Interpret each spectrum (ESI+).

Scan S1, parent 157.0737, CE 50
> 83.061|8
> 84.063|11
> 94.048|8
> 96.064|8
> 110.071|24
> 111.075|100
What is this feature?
Small ions: 110.071 C5H8N3+, 83.061 C4H7N2+. Possible markers: 110.071 (histidine immonium). No confident formula. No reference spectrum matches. The spectrum may be mixed. Retention 723 s.

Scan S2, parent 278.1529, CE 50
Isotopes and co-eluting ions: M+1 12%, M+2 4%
> 56.049|49 (C3H6N+)
> 61.011|30 (C2H5S+)
> 84.081|100 (C5H10N+)
> 104.053|33 (C4H10NS+)
> 129.102|24 (C6H13N2O+)
> 130.086|32 (C6H12NO2+)
> 147.113|26 (C6H15N2O2+)
Annotation?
Tentatively methionyllysine, CSCCC(N)C(=O)NC(CCCCN)C(=O)O or a related isomer (C11H23N3O3S, [M+H]+). Likely class: Carboxylic acids and derivatives. Retention 723 s.
Structure candidates for C11H23N3O3S [M+H]+, most likely first: 0.66 methionyllysine, CSCCC(N)C(=O)NC(CCCCN)C(=O)O | 0.34 something else

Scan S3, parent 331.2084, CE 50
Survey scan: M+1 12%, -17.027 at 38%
> 60.056|9
> 70.065|100 (C4H8N+)
> 71.049|5 (C4H7O+)
> 72.081|11 (C4H10N+)
> 84.081|39 (C5H10N+)
> 86.096|5 (C5H12N+)
> 112.087|19 (C5H10N3+)
> 115.087|5 (C5H11N2O+)
> 129.102|18 (C6H13N2O+)
> 140.082|3
> 157.108|3
> 169.134|7 (C9H17N2O+)
> 196.144|3
> 211.156|20 (C10H19N4O+)
> 314.182|6 (C13H24N5O4+ (loss of NH3))
> 331.209|16 (C13H27N6O4+ precursor)
Which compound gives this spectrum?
Tentatively Arg-Val-Gly, CC(C)C(NC(=O)C(N)CCCN=C(N)N)C(=O)NCC(=O)O or a related isomer (C13H26N6O4, [M+H]+). Retention 723 s.
Structure candidates for C13H26N6O4 [M+H]+, most likely first: 0.40 Arg-Val-Gly, CC(C)C(NC(=O)C(N)CCCN=C(N)N)C(=O)NCC(=O)O | 0.60 something else

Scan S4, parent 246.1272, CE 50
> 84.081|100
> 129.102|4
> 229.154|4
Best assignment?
Small ions: 84.081 C5H10N+. Possible markers: 84.081 (lysine or pipecolate immonium). Candidate ion formulas, none certain: C18H16N+ 0.73. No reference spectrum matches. The spectrum may be mixed. Retention 724 s.

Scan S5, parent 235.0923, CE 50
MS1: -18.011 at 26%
> 56.049|24 (C3H6N+)
> 70.029|25 (C3H4NO+)
> 70.065|53 (C4H8N+)
> 74.023|23 (C2H4NO2+)
> 74.060|51 (C3H8NO+)
> 82.053|16
> 83.061|7 (C4H7N2+)
> 84.044|8 (C4H6NO+)
> 88.039|23 (C3H6NO2+)
> 93.045|6 (C5H5N2+)
> 98.060|7 (C5H8NO+)
> 102.055|20 (C4H8NO2+)
> 110.071|100
> 120.065|30 (C4H10NO3+)
> 130.050|7 (C5H8NO3+)
> 144.066|14 (C6H10NO3+ (loss of C2H5NO3))
> 162.102|9
> 166.062|5
> 207.123|6
Best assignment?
Ion C8H15N2O6+, likely [M+H]+ of C8H14N2O6; structure open. Retention 724 s.
Structure candidates for C8H14N2O6 [M+H]+, most likely first: 0.35 beta-aspartyl-threonine, CC(O)C(NC(=O)CC(N)C(=O)O)C(=O)O | 0.06 aspartylthreonine, CC(O)C(NC(=O)C(N)CC(=O)O)C(=O)O | 0.59 something else

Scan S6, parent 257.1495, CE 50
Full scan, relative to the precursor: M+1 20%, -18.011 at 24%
> 70.065|37 (C4H8N+)
> 84.081|7 (C5H10N+)
> 98.060|61 (C5H8NO+)
> 98.096|100 (C6H12N+)
> 99.866|5
> 110.071|6
> 115.984|6
> 126.055|12 (C6H8NO2+)
> 152.199|5
> 221.875|5
Identity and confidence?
Ion C12H21N2O4+, likely [M+H]+ of C12H20N2O4; structure open. Likely class: Carboxylic acids and derivatives. Retention 725 s.
Structure candidates for C12H20N2O4 [M+H]+, most likely first: 0.10 CCC(C)C(NC(=O)CN1CCCC1=O)C(=O)O | 0.06 CC(C)CC(NC(=O)C1CCCN1C=O)C(=O)O (in silico) | 0.05 CCC(C)C(NC(=O)C1CCCN1C=O)C(=O)O (in silico) | 0.03 CC(C)CC(NC(=O)CN1CCCC1=O)C(=O)O | 0.76 something else

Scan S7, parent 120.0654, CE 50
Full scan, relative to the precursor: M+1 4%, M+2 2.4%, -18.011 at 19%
> 42.034|4 (C2H4N+ (loss of C2H6O3))
> 56.049|75 (C3H6N+ (loss of CH2O2 + H2O))
> 57.033|7 (C3H5O+ (loss of CH5NO2))
> 74.060|79 (C3H8NO+ (loss of CH2O2))
> 77.039|5
> 84.044|5 (C4H6NO+ (loss of 2 H2O))
> 91.054|10
> 93.070|21
> 102.055|18 (C4H8NO2+ (loss of H2O))
> 103.054|100
> 118.065|3
Identity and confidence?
Composition C4H10NO3+; not identified further. Likely class: Carboxylic acids and derivatives. Retention 725 s.

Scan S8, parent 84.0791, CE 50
> 41.038|2 (C3H5+ (loss of C2H5N))
> 56.049|22 (C3H6N+ (loss of C2H4))
> 67.054|1 (C5H7+ (loss of NH3))
> 69.057|2
> 84.081|100 (C5H10N+ precursor)
Annotation?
Ion C5H10N+, likely [M+H]+ of C5H9N; structure open. The spectrum may be mixed. Retention 726 s.
Structure candidates for C5H9N [M+H]+, most likely first: 0.11 Pentanenitrile, CCCCC#N | 0.05 2-ethyl-3-methyl-2H-azirine, CCC1N=C1C | 0.05 2-Methylbutyronitrile, CCC(C)C#N | 0.79 something else

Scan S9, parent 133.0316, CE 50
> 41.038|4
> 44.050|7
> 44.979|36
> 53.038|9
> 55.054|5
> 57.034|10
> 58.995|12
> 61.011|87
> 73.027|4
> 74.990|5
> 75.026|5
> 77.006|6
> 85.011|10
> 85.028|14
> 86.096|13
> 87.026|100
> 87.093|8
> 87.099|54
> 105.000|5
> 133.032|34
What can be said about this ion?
Precursor loses CH2O2 to 87.026. Small ions: 85.028 C4H5O2+, 57.034 C3H5O+, 53.038 C4H5+. No confident formula. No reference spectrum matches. The spectrum may be mixed. Retention 726 s.

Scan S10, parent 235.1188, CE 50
> 56.049|38 (C3H6N+)
> 70.029|40 (C3H4NO+)
> 70.065|42 (C4H8N+)
> 74.024|30 (C2H4NO2+)
> 74.060|85 (C3H8NO+)
> 82.053|14
> 84.044|7 (C4H6NO+)
> 88.039|35 (C3H6NO2+)
> 93.045|9 (C5H5N2+)
> 98.060|11 (C5H8NO+)
> 102.055|35 (C4H8NO2+)
> 110.071|100 (C5H8N3+)
> 120.065|45
> 125.071|5 (C6H9N2O+)
> 130.050|18
> 144.066|31
> 157.060|7
> 162.102|12 (C9H12N3+ (loss of C2H3NO2))
> 166.060|7 (C7H8N3O2+ (loss of C4H7N))
> 190.846|5
> 207.125|7
> 235.119|71 (C11H15N4O2+ precursor)
Identity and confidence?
Tentatively Cyclo(his-pro), O=C1C(Cc2cnc[nH]2)N=C(O)C2CCCN12 (C11H14N4O2, [M+H]+). Likely class: Carboxylic acids and derivatives. The spectrum may be mixed. Retention 726 s.
Structure candidates for C11H14N4O2 [M+H]+, most likely first: 0.70 Cyclo(his-pro), O=C1C(Cc2cnc[nH]2)N=C(O)C2CCCN12 | 0.04 CC1CC2NC(=O)C(Cc3cnc[nH]3)N2C1=O (in silico) | 0.26 something else

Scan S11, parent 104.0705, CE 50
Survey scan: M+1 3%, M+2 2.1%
> 56.049|100 (C3H6N+ (loss of CH4O2))
> 57.034|6 (C3H5O+ (loss of CH5NO))
> 58.065|11 (C3H8N+ (loss of CH2O2))
> 61.011|44
> 74.060|5 (C3H8NO+ (loss of CH2O))
> 86.060|4 (C4H8NO+ (loss of H2O))
> 87.044|11 (C4H7O2+ (loss of NH3))
> 104.070|10 (C4H10NO2+ precursor)
What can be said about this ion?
Ion C4H10NO2+, likely [M+H]+ of C4H9NO2; structure open. Retention 727 s.
Structure candidates for C4H9NO2 [M+H]+, most likely first: 0.11 (3-aminooxetan-3-yl)methanol, NC1(CO)COC1 | 0.89 something else

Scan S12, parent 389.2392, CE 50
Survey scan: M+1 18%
> 84.044|8 (C4H6NO+)
> 84.081|100 (C5H10N+)
> 86.096|37 (C5H12N+)
> 102.055|6 (C4H8NO2+)
> 129.102|30 (C6H13N2O+)
> 130.086|11 (C6H12NO2+)
> 147.113|9 (C6H15N2O2+)
> 215.139|6 (C10H19N2O3+)
> 258.145|7 (C11H20N3O4+)
> 276.156|3
Best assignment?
Tentatively Lys-Ile-Glu, CCC(C)C(NC(=O)C(N)CCCCN)C(=O)NC(CCC(=O)O)C(=O)O or a related isomer (C17H32N4O6, [M+H]+). Retention 727 s.
Structure candidates for C17H32N4O6 [M+H]+, most likely first: 0.30 Lys-Ile-Glu, CCC(C)C(NC(=O)C(N)CCCCN)C(=O)NC(CCC(=O)O)C(=O)O | 0.11 Lys-Leu-Glu, CC(C)CC(NC(=O)C(N)CCCCN)C(=O)NC(CCC(=O)O)C(=O)O | 0.59 something else

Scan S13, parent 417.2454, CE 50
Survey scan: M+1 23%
> 60.056|13
> 70.065|100 (C4H8N+)
> 71.049|6 (C4H7O+)
> 84.045|7 (C4H6NO+)
> 84.081|7 (C5H10N+)
> 86.096|10 (C5H12N+)
> 88.076|3
> 112.087|21 (C5H10N3+)
> 129.102|3
> 140.082|5 (C6H10N3O+)
> 158.092|3
> 175.120|4
> 241.130|13 (C10H17N4O3+)
> 287.135|9 (C11H19N4O5+)
> 304.162|19 (C11H22N5O5+)
> 400.222|5
> 417.246|19 (C17H33N6O6+ precursor)
Best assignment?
Tentatively Arg-Glu-Ile, CCC(C)C(NC(=O)C(CCC(=O)O)NC(=O)C(N)CCCN=C(N)N)C(=O)O or a related isomer (C17H32N6O6, [M+H]+). Likely class: Polypeptides. Retention 727 s.
Structure candidates for C17H32N6O6 [M+H]+, most likely first: 0.18 Arg-Glu-Ile, CCC(C)C(NC(=O)C(CCC(=O)O)NC(=O)C(N)CCCN=C(N)N)C(=O)O | 0.11 Arg-Glu-Leu, CC(C)CC(NC(=O)C(CCC(=O)O)NC(=O)C(N)CCCN=C(N)N)C(=O)O | 0.71 something else

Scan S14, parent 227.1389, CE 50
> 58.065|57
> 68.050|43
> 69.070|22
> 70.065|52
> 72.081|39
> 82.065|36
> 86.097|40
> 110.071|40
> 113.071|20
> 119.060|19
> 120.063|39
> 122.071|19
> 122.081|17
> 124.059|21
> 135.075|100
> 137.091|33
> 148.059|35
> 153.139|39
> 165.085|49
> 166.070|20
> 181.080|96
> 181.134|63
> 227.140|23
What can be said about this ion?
Composition C11H19N2O3+; not identified further. This scan alone may not settle the call. The spectrum may be mixed. Retention 727 s.

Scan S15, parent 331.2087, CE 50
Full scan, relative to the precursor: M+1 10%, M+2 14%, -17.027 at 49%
> 60.056|13
> 70.065|100 (C4H8N+)
> 72.081|50 (C4H10N+)
> 84.081|36 (C5H10N+)
> 106.868|8
> 110.096|6 (C7H12N+)
> 112.087|18 (C5H10N3+)
> 115.087|10 (C5H11N2O+)
> 129.102|22 (C6H13N2O+)
> 175.120|11 (C6H15N4O2+)
> 211.155|11 (C10H19N4O+)
> 215.114|8 (C8H15N4O3+)
> 314.183|7 (C13H24N5O4+ (loss of NH3))
> 331.211|18 (C13H27N6O4+ precursor)
Best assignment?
Tentatively Arg-Val-Gly, CC(C)C(NC(=O)C(N)CCCN=C(N)N)C(=O)NCC(=O)O or a related isomer (C13H26N6O4, [M+H]+). Likely class: Carboxylic acids and derivatives. Retention 728 s.
Structure candidates for C13H26N6O4 [M+H]+, most likely first: 0.40 Arg-Val-Gly, CC(C)C(NC(=O)C(N)CCCN=C(N)N)C(=O)NCC(=O)O | 0.60 something else

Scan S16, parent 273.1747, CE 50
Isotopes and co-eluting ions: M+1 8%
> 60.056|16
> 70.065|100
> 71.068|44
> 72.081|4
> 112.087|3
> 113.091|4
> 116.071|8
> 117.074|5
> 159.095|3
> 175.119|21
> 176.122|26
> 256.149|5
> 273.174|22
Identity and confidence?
Ion C11H22N5O3+, likely [M+H]+ of C11H21N5O3; structure open. Likely class: Carboxylic acids and derivatives. What was isolated is the M+1 isotope of that ion. Retention 728 s.

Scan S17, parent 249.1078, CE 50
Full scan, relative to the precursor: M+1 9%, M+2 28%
> 56.050|33 (C3H6N+)
> 57.034|15 (C3H5O+)
> 70.065|10 (C4H8N+)
> 72.081|32 (C4H10N+)
> 74.060|100 (C3H8NO+)
> 84.045|36 (C4H6NO+)
> 84.081|19 (C5H10N+)
> 85.084|9
> 110.072|10
> 130.050|25 (C5H8NO3+)
> 148.060|24 (C5H10NO4+)
Identity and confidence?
Likely Thr-Glu, CC(O)C(N)C(=O)NC(CCC(=O)O)C(=O)O or a close isomer (C9H16N2O6, [M+H]+). Likely class: Carboxylic acids and derivatives. Retention 728 s.
Structure candidates for C9H16N2O6 [M+H]+, most likely first: 0.70 Thr-Glu, CC(O)C(N)C(=O)NC(CCC(=O)O)C(=O)O | 0.30 something else

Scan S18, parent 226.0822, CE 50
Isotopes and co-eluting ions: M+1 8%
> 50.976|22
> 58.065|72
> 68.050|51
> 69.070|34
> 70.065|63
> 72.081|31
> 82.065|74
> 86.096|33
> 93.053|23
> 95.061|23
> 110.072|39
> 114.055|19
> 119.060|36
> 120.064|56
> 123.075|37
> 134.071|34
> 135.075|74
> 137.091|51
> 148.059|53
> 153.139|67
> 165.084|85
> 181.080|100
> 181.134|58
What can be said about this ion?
Composition C9H12N3O4+; not identified further. This scan alone may not settle the call. Some main peaks are unassigned, so the spectrum may be mixed. Retention 728 s.

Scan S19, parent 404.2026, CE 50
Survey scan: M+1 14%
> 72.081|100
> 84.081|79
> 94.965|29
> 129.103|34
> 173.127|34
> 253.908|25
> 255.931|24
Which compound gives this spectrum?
Small ions: 129.103 C6H13N2O+, 84.081 C5H10N+, 72.081 C4H10N+. Possible markers: 84.081 (lysine or pipecolate immonium). No confident formula. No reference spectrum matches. Retention 728 s.

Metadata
Organism: Escherichia coli
MS platform: Thermo Orbitrap Exploris 240
Dose: 4x MIC
Strain: clinical isolate
Time: 0 h
Material: culture supernatant
Dataset: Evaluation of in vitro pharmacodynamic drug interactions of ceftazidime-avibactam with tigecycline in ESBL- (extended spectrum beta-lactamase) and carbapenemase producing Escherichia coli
